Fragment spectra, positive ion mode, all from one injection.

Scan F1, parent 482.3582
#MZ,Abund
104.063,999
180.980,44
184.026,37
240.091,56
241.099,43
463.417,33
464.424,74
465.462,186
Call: Likely the lipid LPC O-16:0 (C24H52NO6P, [M+H]+). A better scan would help confirm this. Estimated probability 0.78. Retention 20.8 min.
Fragment ions: 241.099 = C12H18O3P+

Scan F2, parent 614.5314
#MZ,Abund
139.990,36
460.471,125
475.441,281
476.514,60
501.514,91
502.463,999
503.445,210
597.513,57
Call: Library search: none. Candidate ion formulas, none certain: C36H72NO6+ 0.52. If right, neutral C36H68O6, [M+NH4]+. Assuming C36H72NO6+: assigned ions: 503.445 C33H59O3+, 502.463 C33H60NO2+. Retention 21.0 min.

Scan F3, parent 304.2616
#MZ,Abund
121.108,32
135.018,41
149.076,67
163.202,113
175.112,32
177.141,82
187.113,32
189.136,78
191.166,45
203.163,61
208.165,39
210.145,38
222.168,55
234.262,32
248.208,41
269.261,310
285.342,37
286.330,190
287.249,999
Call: Ion formula probably C20H34NO+. Much of the strong signal is not assigned to this ion. Retention 20.4 min.

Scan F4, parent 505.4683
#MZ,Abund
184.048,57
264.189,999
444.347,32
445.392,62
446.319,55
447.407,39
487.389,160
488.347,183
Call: Ion formula probably C30H62N2NaO2+. Another ion of the same compound would help confirm this. Retention 20.4 min.

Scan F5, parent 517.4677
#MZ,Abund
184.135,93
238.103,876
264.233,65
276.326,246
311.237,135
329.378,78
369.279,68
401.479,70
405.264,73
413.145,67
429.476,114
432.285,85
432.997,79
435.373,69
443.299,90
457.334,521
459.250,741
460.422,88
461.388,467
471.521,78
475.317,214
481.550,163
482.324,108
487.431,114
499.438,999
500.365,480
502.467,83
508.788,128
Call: Ion formula probably C31H62N2NaO2+. Another ion of the same compound would help confirm this. Much of the strong signal is not assigned to this ion. Retention 20.3 min.

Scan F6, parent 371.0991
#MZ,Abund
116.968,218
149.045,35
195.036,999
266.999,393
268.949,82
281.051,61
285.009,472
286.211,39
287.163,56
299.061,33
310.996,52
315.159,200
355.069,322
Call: Reads as siloxane background ion. Estimated probability 0.95. Retention 20.5 min.

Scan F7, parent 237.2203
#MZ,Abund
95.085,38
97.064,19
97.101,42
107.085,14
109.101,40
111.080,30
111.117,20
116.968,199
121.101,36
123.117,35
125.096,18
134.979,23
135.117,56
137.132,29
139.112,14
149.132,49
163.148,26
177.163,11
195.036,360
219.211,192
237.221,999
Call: The ion is C16H29O+. Retention 20.8 min.

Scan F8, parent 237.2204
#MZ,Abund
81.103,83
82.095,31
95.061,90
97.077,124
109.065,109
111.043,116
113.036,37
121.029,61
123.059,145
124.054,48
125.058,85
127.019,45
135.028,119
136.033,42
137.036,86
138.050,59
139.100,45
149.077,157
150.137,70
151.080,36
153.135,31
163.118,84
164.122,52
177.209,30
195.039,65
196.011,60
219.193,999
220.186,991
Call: Ion formula probably C16H29O+. A better scan would help confirm this. Much of the strong signal is not assigned to this ion. Retention 20.2 min.

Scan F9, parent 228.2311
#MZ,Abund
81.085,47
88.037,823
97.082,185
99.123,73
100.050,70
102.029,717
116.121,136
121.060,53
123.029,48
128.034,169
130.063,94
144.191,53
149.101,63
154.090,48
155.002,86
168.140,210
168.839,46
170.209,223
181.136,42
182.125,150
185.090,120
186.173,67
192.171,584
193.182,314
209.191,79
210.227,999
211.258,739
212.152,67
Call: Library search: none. No confident formula. Retention 20.8 min.

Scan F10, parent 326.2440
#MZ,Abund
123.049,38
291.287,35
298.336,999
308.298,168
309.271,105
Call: Ion formula probably C20H33NNaO+. Another ion of the same compound would help confirm this. Much of the strong signal is not assigned to this ion. Retention 20.5 min.

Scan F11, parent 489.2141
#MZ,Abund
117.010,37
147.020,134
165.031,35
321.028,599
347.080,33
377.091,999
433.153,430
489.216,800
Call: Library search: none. Candidate ion formulas, none certain: C28H35NaO4P+ 0.19. Mass differences fit C4H8 to 433.153. Retention 20.7 min.

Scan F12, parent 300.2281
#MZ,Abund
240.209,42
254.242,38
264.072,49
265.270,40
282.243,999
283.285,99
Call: The ion is C18H31NNaO+. Another ion of the same compound would help confirm this. Much of the strong signal is not assigned to this ion. Retention 20.3 min.

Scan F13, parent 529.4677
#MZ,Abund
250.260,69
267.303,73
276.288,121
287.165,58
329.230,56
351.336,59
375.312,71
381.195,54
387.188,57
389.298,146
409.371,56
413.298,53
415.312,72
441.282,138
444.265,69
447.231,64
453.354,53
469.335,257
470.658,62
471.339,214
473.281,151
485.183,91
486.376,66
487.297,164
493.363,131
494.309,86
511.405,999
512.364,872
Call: Ion formula probably C32H62N2NaO2+. Another ion of the same compound would help confirm this. Much of the strong signal is not assigned to this ion. Retention 20.8 min.

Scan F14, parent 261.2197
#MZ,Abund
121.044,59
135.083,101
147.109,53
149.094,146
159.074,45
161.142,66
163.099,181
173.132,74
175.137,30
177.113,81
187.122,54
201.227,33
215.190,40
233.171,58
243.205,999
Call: The ion is C18H29O+. A better scan would help confirm this. Much of the strong signal is not assigned to this ion. Retention 20.4 min.

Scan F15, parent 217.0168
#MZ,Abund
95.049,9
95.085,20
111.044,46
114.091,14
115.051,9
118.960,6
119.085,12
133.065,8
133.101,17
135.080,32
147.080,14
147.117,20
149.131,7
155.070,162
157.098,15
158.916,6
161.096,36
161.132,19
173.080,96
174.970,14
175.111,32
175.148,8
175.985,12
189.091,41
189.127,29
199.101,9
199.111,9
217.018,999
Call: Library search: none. No confident formula. Retention 20.9 min.

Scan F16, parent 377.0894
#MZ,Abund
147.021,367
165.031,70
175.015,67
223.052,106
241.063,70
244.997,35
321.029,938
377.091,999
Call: Reads as metal adduct ion. Estimated probability 0.66. Retention 20.7 min.

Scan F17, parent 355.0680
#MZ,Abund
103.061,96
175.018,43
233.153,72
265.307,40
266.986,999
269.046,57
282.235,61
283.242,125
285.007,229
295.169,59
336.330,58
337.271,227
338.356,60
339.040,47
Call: Reads as siloxane background ion. A better scan would help confirm this. Estimated probability 0.93. Retention 20.7 min.

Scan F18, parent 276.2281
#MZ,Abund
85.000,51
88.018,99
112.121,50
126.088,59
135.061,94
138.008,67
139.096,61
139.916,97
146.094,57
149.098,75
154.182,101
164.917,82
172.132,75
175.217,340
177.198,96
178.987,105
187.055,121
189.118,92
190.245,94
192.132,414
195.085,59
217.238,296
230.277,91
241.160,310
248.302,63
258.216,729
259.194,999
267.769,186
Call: Ion formula probably C16H31NNaO+. Another ion of the same compound would help confirm this. Much of the strong signal is not assigned to this ion. Retention 20.6 min.

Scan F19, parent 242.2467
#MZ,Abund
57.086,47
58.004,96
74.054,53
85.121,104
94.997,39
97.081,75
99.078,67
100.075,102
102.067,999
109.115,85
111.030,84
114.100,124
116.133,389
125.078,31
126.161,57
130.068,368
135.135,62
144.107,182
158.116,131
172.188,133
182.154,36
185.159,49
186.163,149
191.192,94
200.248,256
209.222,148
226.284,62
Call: Ion formula probably C15H32NO+. A better scan would help confirm this. Much of the strong signal is not assigned to this ion. Retention 20.7 min.

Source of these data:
Sample origin: Homo sapiens
Acquired on: LTQ Orbitrap Velos
Material: Calu-3 2B4 cells
Treatment: MERS-CoV delta16 mutant infection
Time: 18 hours
Method: lipidomics, positive mode
Data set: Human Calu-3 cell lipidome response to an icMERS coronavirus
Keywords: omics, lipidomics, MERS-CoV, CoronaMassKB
